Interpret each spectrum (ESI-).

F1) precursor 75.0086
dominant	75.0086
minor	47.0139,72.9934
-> Ion formula C2H3O3-; adduct and structure open. This scan alone may not settle the call. Retention time: 6.0 min. CE 30.

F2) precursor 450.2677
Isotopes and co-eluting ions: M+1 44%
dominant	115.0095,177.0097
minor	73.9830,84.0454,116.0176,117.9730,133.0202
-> Likely CC(=O)NC(CS(=O)CC=C(C)CCC=C(C)CCC=C(C)CCC=C(C)C)C(=O)O (C25H41NO4S, [M-H]-). Retention time: 6.0 min. CE 30.
Chance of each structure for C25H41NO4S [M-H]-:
  CC(=O)NC(CS(=O)CC=C(C)CCC=C(C)CCC=C(C)CCC=C(C)C)C(=O)O 0.72
  not listed 0.28

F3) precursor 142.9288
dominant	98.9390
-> Likely inorganic or metal-containing ion. This scan alone may not settle the call. Retention time: 6.0 min. CE 30.

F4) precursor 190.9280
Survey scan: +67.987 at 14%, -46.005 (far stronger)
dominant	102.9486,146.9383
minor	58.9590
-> Likely inorganic or metal-containing ion. Retention time: 6.0 min. CE 30.

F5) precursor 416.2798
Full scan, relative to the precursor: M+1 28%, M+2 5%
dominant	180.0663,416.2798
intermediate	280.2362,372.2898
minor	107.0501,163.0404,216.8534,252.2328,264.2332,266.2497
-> A weak lead: FA 16:1 amide of tyrosine, C25H39NO4, [M-H]-. Retention time: 6.0 min. CE 30.
Peak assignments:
  107.0501 C7H7O-
  163.0404 C9H7O3-
  180.0663 C9H10NO3-
  264.2332 C17H30NO-
  372.2898 C24H38NO2- (loss of CO2)
  416.2798 C25H38NO4- (precursor)

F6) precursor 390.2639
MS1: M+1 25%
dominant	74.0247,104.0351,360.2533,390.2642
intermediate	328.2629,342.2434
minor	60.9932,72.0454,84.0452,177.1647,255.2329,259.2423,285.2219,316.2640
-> A weak lead: FA 20:4 amide of serine, C23H37NO4, [M-H]-. Retention time: 6.0 min. CE 30.
Peak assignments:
  60.9932 CHO3-
  72.0454 C3H6NO-
  74.0247 C2H4NO2-
  84.0452 C4H6NO-
  104.0351 C3H6NO3-
  255.2329 C16H31O2-
  259.2423 C19H31-
  285.2219 C20H29O-
  342.2434 C22H32NO2- (loss of CH4O2)
  360.2533 C22H34NO3- (loss of CH2O)
  390.2642 C23H36NO4- (precursor)

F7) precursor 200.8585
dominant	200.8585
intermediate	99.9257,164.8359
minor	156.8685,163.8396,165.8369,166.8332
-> Likely inorganic or metal-containing ion. Retention time: 5.9 min. CE 30.

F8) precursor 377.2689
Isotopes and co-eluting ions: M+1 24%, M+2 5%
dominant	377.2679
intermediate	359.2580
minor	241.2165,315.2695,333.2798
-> Tentatively Meteneprost, C=C1CC(O)C(C=CC(O)C(C)(C)CCCC)C1CC=CCCCC(=O)O (C23H38O4, [M-H]-). Retention time: 5.9 min. CE 30.
Chance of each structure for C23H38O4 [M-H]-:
  Meteneprost, C=C1CC(O)C(C=CC(O)C(C)(C)CCCC)C1CC=CCCCC(=O)O 0.68
  not listed 0.32
Peak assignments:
  315.2695 C22H35O- (loss of CH2O3)
  333.2798 C22H37O2- (loss of CO2)
  359.2580 C23H35O3- (loss of H2O)
  377.2679 C23H37O4- (precursor)

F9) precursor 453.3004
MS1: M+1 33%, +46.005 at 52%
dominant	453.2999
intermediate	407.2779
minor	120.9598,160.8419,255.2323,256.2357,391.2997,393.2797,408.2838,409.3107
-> Likely formula C29H42O4 ([M-H]-, ion C29H41O4-). Retention time: 5.9 min. CE 30.

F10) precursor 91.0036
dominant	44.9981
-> Ion formula C2H3O4-; adduct and structure open. This scan alone may not settle the call. Retention time: 6.0 min. CE 30.
Peak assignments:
  44.9981 CHO2- (loss of CH2O2)

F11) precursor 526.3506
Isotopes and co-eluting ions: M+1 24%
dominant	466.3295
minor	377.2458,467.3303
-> Ion formula probably C25H53NO8P-. Class: Glycerophospholipids. Retention time: 5.9 min. CE 30.
Peak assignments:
  466.3295 C23H49NO6P- (loss of C2H4O2)

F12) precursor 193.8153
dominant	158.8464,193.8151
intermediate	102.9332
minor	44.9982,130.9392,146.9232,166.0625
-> Likely inorganic or metal-containing ion. Retention time: 6.0 min. CE 30.

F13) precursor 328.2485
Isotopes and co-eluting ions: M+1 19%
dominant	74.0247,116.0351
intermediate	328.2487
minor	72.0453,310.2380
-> [M-H]- of C18H35NO4; probably 3-hydroxyhexadecanoyl glycine, CCCCCCCCCCCCCC(O)CC(=O)NCC(=O)O or a near isomer. Class: Carboxylic acids and derivatives. Retention time: 5.9 min. CE 30.
Chance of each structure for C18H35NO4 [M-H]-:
  3-hydroxyhexadecanoyl glycine, CCCCCCCCCCCCCC(O)CC(=O)NCC(=O)O 0.85
  not listed 0.15
Peak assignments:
  72.0453 C3H6NO-
  74.0247 C2H4NO2-
  116.0351 C4H6NO3-
  328.2487 C18H34NO4- (precursor)

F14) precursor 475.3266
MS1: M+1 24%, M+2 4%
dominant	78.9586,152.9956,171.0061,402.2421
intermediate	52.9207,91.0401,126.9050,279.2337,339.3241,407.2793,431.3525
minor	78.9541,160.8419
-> Ion formula probably C25H47O8-. This scan alone may not settle the call. Some main peaks are unassigned, so the spectrum may be mixed. Retention time: 6.0 min. CE 30.

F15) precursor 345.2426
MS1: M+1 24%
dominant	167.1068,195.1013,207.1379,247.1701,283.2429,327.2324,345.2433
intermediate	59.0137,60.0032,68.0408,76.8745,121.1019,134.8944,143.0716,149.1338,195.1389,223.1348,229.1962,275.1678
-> Likely the lipid FA 22:5;O (C22H34O3, [M-H]-). Retention time: 5.9 min. CE 30.
Peak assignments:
  59.0137 C2H3O2-
  121.1019 C9H13-
  143.0716 C7H11O3-
  149.1338 C11H17-
  167.1068 C10H15O2-
  195.1013 C11H15O3-
  195.1389 C12H19O2-
  207.1379 C13H19O2-
  229.1962 C17H25-
  247.1701 C16H23O2- (loss of C6H10O)
  283.2429 C21H31- (loss of CH2O3)
  327.2324 C22H31O2- (loss of H2O)
  345.2433 C22H33O3- (precursor)

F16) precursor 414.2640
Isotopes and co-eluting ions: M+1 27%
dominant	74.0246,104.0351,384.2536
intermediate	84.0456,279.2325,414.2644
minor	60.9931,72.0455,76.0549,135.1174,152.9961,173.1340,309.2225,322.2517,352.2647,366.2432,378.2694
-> Likely the lipid FA 22:6 amide of serine (C25H37NO4, [M-H]-). Retention time: 5.9 min. CE 30.
Peak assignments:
  72.0455 C3H6NO-
  74.0246 C2H4NO2-
  84.0456 C4H6NO-
  104.0351 C3H6NO3-
  135.1174 C10H15-
  279.2325 C18H31O2-
  366.2432 C24H32NO2- (loss of CH4O2)
  384.2536 C24H34NO3- (loss of CH2O)
  414.2644 C25H36NO4- (precursor)

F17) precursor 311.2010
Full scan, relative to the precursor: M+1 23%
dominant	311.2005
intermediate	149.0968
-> Likely formula C21H28O2 ([M-H]-, ion C21H27O2-). Class: Benzene and substituted derivatives. This scan alone may not settle the call. Retention time: 6.0 min. CE 30.
Chance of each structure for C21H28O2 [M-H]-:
  2-[(3,5-diethyl-2-hydroxyphenyl)methyl]-4,6-diethylphenol, CCc1cc(CC)c(O)c(Cc2cc(CC)cc(CC)c2O)c1 0.11
  Cc1ccc(C(C)C)c(O)c1Cc1c(C)ccc(C(C)C)c1O 0.08
  4-tert-butyl-2-[(5-tert-butyl-2-hydroxyphenyl)methyl]phenol, CC(C)(C)c1ccc(O)c(Cc2cc(C(C)(C)C)ccc2O)c1 0.06
  Cc1cc(Cc2cc(C)c(C(C)C)cc2O)c(O)cc1C(C)C 0.05
  2-tert-butyl-6-[(3-tert-butyl-2-hydroxyphenyl)methyl]phenol, CC(C)(C)c1cccc(Cc2cccc(C(C)(C)C)c2O)c1O 0.03
  not listed 0.67
Peak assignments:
  149.0968 C10H13O-
  311.2005 C21H27O2- (precursor)

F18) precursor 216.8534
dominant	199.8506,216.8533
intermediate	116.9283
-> Likely inorganic or metal-containing ion. Retention time: 6.0 min. CE 30.

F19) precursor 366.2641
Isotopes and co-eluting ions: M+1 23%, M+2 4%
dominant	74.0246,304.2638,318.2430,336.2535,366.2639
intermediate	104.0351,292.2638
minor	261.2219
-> A weak lead: FA 18:2 amide of serine, C21H37NO4, [M-H]-. Retention time: 5.9 min. CE 30.
Peak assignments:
  74.0246 C2H4NO2-
  104.0351 C3H6NO3-
  261.2219 C18H29O-
  292.2638 C19H34NO- (loss of C2H2O3)
  304.2638 C20H34NO- (loss of CH2O3)
  318.2430 C20H32NO2- (loss of CH4O2)
  336.2535 C20H34NO3- (loss of CH2O)
  366.2639 C21H36NO4- (precursor)

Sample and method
Source: Mus musculus
Instrument: Thermo Orbitrap Exploris 120
Time: 8 weeks
Strain: C57BL/6J
Extract: 80% methanol-water
Treatment: saline control (gavage)
Dose: 0 mg/kg
Material: ileal contents
Dataset: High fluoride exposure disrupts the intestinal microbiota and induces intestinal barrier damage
